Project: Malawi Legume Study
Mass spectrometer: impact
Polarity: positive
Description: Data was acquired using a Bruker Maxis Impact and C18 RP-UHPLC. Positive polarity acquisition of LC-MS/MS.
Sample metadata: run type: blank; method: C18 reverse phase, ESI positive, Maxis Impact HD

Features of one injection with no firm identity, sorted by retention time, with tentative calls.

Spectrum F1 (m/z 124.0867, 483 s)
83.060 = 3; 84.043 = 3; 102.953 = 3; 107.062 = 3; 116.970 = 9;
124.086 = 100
Tentative composition C6H10N3+. This scan alone may not settle the call.

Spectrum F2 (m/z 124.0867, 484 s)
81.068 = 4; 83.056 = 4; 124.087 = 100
Tentative composition C6H10N3+. This scan alone may not settle the call.

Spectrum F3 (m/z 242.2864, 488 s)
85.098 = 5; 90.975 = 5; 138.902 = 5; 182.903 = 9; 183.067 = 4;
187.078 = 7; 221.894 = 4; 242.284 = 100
The ion is C16H36N+. This scan alone may not settle the call.
